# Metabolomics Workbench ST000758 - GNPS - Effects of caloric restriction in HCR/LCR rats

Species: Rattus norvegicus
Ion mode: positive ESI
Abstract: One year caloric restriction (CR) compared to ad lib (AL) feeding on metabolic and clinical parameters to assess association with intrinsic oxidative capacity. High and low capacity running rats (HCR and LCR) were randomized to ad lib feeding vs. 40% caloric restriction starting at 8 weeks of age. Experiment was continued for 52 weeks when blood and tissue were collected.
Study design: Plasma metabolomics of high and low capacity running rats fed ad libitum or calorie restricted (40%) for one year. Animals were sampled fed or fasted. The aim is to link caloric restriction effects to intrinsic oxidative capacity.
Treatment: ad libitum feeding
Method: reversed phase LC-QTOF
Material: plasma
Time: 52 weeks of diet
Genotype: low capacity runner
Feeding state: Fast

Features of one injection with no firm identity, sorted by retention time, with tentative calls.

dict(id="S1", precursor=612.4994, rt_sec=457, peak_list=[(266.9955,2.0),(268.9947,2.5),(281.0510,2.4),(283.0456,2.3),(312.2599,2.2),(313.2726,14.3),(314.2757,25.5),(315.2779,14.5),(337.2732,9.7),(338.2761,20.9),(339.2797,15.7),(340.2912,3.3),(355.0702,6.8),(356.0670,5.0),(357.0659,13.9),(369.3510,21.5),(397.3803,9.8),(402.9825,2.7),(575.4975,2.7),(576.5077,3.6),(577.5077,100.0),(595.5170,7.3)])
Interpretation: Ion formula probably C39H66NO4+. This scan alone may not settle the call.

dict(id="S2", precursor=677.5498, rt_sec=457, peak_list=[(95.0860,1.5),(135.1191,2.5),(147.1171,3.4,"C11H15+"),(161.1326,3.4,"C12H17+"),(175.1489,1.8),(179.1802,2.4),(243.2079,3.6),(247.2442,1.9),(257.2330,1.9),(273.2547,2.0),(291.1950,3.2,"C18H27O3+"),(309.2032,8.8),(367.3365,4.1,"C27H43+"),(369.3511,46.6,"C27H45+"),(383.3294,74.2,"C27H43O+"),(579.5372,2.2),(617.1749,2.7),(617.4399,1.5),(617.5030,1.5),(645.4932,1.9),(659.5358,8.3,"C45H71O3+"),(677.5464,100.0,"C45H73O4+ precursor")])
Interpretation: Ion formula probably C45H73O4+. Class: Steroids and steroid derivatives. Estimated probability 0.66.

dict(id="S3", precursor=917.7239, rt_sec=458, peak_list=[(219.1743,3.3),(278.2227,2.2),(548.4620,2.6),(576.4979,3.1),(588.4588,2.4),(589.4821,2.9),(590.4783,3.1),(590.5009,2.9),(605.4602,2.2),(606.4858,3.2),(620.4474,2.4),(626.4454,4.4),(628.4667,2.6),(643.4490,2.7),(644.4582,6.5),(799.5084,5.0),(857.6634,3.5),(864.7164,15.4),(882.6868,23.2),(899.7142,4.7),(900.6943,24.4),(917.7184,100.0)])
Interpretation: Ion formula probably C55H98NO9+. What was isolated is the M+1 isotope of that ion. Estimated probability 0.60.

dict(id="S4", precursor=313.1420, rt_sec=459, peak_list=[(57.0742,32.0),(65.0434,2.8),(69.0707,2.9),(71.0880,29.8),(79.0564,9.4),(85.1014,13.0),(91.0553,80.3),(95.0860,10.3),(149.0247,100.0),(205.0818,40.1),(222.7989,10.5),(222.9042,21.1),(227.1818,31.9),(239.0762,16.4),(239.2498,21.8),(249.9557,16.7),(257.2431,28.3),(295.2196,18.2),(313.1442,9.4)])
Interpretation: Low-mass fragments fit 95.0860 C7H11+, 91.0553 C7H7+, 85.1014 C6H13+. Commonly read as 91.0553 (benzyl or tropylium), though other structures fit.

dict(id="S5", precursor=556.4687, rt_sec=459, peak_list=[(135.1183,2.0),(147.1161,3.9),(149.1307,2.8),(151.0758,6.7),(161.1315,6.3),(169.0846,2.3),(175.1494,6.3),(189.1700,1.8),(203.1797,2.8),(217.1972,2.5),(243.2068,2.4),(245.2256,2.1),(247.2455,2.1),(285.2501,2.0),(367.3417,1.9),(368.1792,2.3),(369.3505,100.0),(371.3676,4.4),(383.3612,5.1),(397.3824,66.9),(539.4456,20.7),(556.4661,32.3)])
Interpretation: Losses from the precursor: NH3 to 539.4456. Formula candidates: C34H63NNaO3+ (score 0.10, explains 79%).

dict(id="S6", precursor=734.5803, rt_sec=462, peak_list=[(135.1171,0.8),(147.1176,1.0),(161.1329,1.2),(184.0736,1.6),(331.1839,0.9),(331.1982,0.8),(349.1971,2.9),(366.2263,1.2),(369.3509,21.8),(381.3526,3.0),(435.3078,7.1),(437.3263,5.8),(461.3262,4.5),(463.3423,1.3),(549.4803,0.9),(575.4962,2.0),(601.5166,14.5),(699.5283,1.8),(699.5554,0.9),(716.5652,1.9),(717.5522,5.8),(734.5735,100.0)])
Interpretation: Low-mass fragments fit 161.1329 C12H17+. Formula candidates: C39H81N3O7P+ (score 0.25, explains 97%).

dict(id="S7", precursor=718.5684, rt_sec=464, peak_list=[(135.1176,1.8,"C10H15+"),(147.1160,1.8,"C11H15+"),(161.1303,2.1),(184.0750,2.2,"C12H10NO+"),(273.2583,2.1,"C20H33+"),(296.2229,1.7),(315.2020,3.6),(331.1865,3.3,"C18H28NaO4+"),(349.2036,2.6),(350.1953,2.3),(350.2411,1.6),(369.3501,42.9),(370.3544,31.5),(371.3611,15.6),(383.3306,12.0),(538.4227,4.2),(583.5001,2.2),(665.5748,2.4),(683.5400,3.1),(700.5698,2.4,"C45H75NNaO3+"),(701.5490,8.8,"C45H74NaO4+"),(718.5750,100.0,"C45H77NNaO4+ precursor")])
Interpretation: Ion formula probably C45H77NNaO4+. This ion alone may not settle the call. Estimated probability 0.75.

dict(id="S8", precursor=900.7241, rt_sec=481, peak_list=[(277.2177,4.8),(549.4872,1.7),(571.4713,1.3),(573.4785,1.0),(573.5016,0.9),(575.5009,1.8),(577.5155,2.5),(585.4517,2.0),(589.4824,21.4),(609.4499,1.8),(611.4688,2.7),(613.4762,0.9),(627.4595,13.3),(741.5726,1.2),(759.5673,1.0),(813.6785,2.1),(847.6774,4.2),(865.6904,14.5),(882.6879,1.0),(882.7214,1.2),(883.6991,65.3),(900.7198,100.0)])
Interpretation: Losses from the precursor: NH3 to 883.6991, H2O + NH3 to 865.6904.

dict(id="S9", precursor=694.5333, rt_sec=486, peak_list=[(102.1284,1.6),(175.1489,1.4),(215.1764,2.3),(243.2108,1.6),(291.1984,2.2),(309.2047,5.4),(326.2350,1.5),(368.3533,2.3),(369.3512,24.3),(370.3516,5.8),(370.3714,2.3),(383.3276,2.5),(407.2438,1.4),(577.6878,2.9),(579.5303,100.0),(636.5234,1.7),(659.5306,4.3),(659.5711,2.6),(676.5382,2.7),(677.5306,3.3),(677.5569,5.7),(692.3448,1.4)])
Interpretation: Ion formula probably C37H77NO8P+.

dict(id="S10", precursor=736.6412, rt_sec=489, peak_list=[(135.1171,1.6),(147.1167,2.4),(161.1326,2.8),(175.1477,1.6),(233.2258,1.3),(243.2106,2.3),(257.2265,1.4),(259.2417,1.4),(287.2730,1.4),(315.1956,3.3),(333.2050,7.0,"C20H29O4+"),(351.2163,12.5,"C20H31O5+"),(369.3514,100.0,"C27H45+"),(383.3669,25.5,"C28H47+"),(437.3256,3.5),(463.3402,2.9),(551.4446,1.2),(577.5175,4.5,"C37H69O4+"),(603.5324,5.6,"C39H71O4+"),(683.5706,3.7),(701.5480,8.4),(719.5591,24.8)])
Interpretation: Ion formula probably C45H86NO6+.

dict(id="S11", precursor=738.6576, rt_sec=491, peak_list=[(135.1163,1.8),(147.1167,2.9),(149.1319,1.4),(161.1319,3.5),(175.1479,2.0),(233.2255,1.4),(243.2115,2.4),(259.2417,1.4),(287.2721,1.7),(317.2095,3.0),(335.2205,4.3,"C20H31O4+"),(353.2304,2.4),(369.3511,100.0,"C27H45+"),(370.3535,6.2),(371.3583,4.5),(384.3679,1.9),(439.3398,11.2,"C26H47O5+"),(465.3565,19.9),(577.5162,15.2,"C37H69O4+"),(685.5597,3.2),(703.5613,8.5),(721.5684,8.5)])
Interpretation: Ion formula probably C45H88NO6+. Estimated probability 0.54.

dict(id="S12", precursor=702.5842, rt_sec=493, peak_list=[(147.1161,3.5),(161.1334,6.6,"C12H17+"),(233.2257,5.2,"C17H29+"),(243.2101,5.9,"C18H27+"),(247.2440,3.2),(257.2301,4.2),(315.2027,6.1),(317.2064,9.3),(332.2099,5.5),(333.2003,3.7),(333.2155,7.1),(334.2103,5.6),(334.2368,6.0,"C20H32NO3+"),(369.3505,100.0,"C27H45+"),(370.3497,32.5,"C26H44N+"),(381.3025,3.2),(383.3664,7.7,"C28H47+"),(384.3715,8.8),(684.5232,5.0),(684.5505,4.2),(684.5737,5.0,"C47H74NO2+"),(685.5565,58.6,"C47H73O3+")])
Interpretation: Ion formula probably C47H76NO3+. Class: Steroids and steroid derivatives. Estimated probability 0.77.

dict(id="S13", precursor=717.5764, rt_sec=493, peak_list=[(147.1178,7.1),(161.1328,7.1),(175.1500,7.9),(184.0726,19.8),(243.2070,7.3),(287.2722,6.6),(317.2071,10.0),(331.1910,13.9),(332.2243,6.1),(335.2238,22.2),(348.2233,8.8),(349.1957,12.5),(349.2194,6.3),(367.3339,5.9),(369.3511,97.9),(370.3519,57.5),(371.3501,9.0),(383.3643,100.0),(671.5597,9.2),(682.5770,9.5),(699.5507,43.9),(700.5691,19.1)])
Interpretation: Low-mass fragments fit 161.1328 C12H17+, 147.1178 C11H15+.

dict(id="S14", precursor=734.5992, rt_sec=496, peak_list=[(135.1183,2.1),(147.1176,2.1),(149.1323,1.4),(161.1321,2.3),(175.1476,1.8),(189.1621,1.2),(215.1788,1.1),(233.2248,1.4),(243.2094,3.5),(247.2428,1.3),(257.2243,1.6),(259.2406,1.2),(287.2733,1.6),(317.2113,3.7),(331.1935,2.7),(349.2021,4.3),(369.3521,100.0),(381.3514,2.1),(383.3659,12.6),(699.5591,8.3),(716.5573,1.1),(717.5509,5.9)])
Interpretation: Formula candidates: C41H85NO7P+ (score 0.22, explains 89%).

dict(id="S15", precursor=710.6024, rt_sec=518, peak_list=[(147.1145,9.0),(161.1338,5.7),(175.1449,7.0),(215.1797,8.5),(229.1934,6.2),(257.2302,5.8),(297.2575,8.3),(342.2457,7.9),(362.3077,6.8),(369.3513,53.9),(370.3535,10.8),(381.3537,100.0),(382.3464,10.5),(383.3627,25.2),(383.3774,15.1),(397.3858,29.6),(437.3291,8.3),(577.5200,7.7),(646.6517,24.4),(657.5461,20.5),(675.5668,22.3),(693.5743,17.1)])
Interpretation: Losses from the precursor: H2O + NH3 to 675.5668. Low-mass fragments fit 161.1338 C12H17+.

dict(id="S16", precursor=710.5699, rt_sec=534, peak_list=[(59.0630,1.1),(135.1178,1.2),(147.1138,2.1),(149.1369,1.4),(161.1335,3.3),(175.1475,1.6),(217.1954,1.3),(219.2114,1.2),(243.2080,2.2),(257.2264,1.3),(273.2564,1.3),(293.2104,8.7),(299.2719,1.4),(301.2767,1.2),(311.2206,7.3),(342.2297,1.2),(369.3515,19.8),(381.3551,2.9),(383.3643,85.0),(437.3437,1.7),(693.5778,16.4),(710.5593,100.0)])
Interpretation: Ion formula probably C45H76NO5+.

dict(id="S17", precursor=726.6545, rt_sec=534, peak_list=[(135.1151,1.7),(147.1163,2.5),(161.1323,2.8),(175.1481,1.5),(203.1780,1.2),(243.2102,2.5),(257.2247,1.3),(277.2158,2.6),(287.2739,1.4),(295.2258,8.8,"C18H31O3+"),(357.2030,5.7),(358.2054,5.1),(369.3503,11.9,"C27H45+"),(370.3497,3.0),(371.3575,2.5),(383.3639,1.3),(395.3658,1.5),(397.3817,100.0,"C29H49+"),(677.5496,1.7),(691.5976,14.3),(708.6259,1.8),(709.6013,2.2)])
Interpretation: Ion formula probably C44H88NO6+. This scan alone may not settle the call. Estimated probability 0.62.

dict(id="S18", precursor=936.7595, rt_sec=537, peak_list=[(285.2191,1.6),(309.2204,1.0),(313.2731,0.9),(337.2737,1.3),(571.4587,0.9),(573.4847,5.3,"C37H65O4+"),(575.5005,12.1,"C37H67O4+"),(597.4880,1.2),(599.4997,31.0,"C39H67O4+"),(601.5164,12.3,"C39H69O4+"),(614.4759,1.0),(615.4842,1.4),(619.4770,2.1),(621.4814,6.7),(623.5001,1.3),(625.5056,1.2),(645.4864,2.6),(883.7303,2.3),(901.7236,71.5,"C59H97O6+"),(918.7587,2.3),(919.7266,5.8),(936.7493,100.0)])
Interpretation: Ion formula probably C59H102NO7+.

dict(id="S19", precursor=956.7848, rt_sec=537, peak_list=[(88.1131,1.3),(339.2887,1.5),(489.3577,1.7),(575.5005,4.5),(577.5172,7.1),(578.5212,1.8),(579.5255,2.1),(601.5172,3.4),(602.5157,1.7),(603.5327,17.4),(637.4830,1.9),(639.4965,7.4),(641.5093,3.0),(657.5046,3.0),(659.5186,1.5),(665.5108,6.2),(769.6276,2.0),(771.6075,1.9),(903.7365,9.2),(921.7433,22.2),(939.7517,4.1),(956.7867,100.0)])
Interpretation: Ion formula probably C59H106NO8+.

dict(id="S20", precursor=954.7730, rt_sec=543, peak_list=[(88.1131,1.5,"C5H14N+"),(339.2907,0.9,"C21H39O3+"),(463.3395,0.8),(475.3438,1.1,"C29H47O5+"),(517.3879,0.8),(575.5001,3.2),(577.5156,18.3),(601.5173,6.6),(603.5300,4.5,"C37H72NaO4+"),(627.5278,2.3,"C39H72NaO4+"),(631.4885,0.7),(633.5096,3.6),(637.4783,2.5,"C39H66NaO5+"),(653.4753,2.7,"C39H66NaO6+"),(655.4857,5.7),(657.5012,2.8),(663.4954,2.7),(681.5038,4.5,"C41H70NaO6+"),(901.7151,2.8),(919.7327,13.4),(937.7431,8.2,"C57H102NaO8+"),(954.7751,100.0,"C57H105NNaO8+ precursor")])
Interpretation: Ion formula probably C57H105NNaO8+. This ion alone may not settle the call. Estimated probability 0.69.

dict(id="S21", precursor=750.6692, rt_sec=547, peak_list=[(88.1136,20.6),(135.1171,1.5),(147.1157,2.3),(161.1334,3.4),(175.1467,2.2),(203.1817,1.3),(243.2099,2.8),(257.2287,1.5),(299.2744,1.5),(301.2177,4.1,"C20H29O2+"),(315.2990,1.8),(319.2281,3.5),(337.2397,3.0),(369.3517,25.6,"C27H45+"),(397.3819,100.0,"C29H49+"),(398.3812,2.8),(399.3941,1.8),(697.5791,1.8),(701.5471,4.0),(709.3772,10.2),(715.6027,6.5),(733.6129,3.2)])
Interpretation: Ion C50H88NO3+, likely [M+NH4]+ of C50H84O3; structure open. Class: Steroids and steroid derivatives. Estimated probability 0.86.

dict(id="S22", precursor=898.7772, rt_sec=563, peak_list=[(243.2112,1.4),(261.2205,3.5),(317.2482,1.1),(339.2866,1.3),(525.4688,1.0),(577.5146,1.5),(597.4886,2.2),(599.4999,25.5,"C39H67O4+"),(601.5130,3.4),(603.5273,14.1),(615.4920,1.3),(616.4959,2.8),(863.7469,6.4,"C57H99O5+"),(881.7537,100.0,"C57H101O6+"),(898.7672,81.3)])
Interpretation: Ion C57H104NO6+, likely [M+NH4]+ of C57H100O6; structure open. Class: Glycerolipids. Estimated probability 0.86.
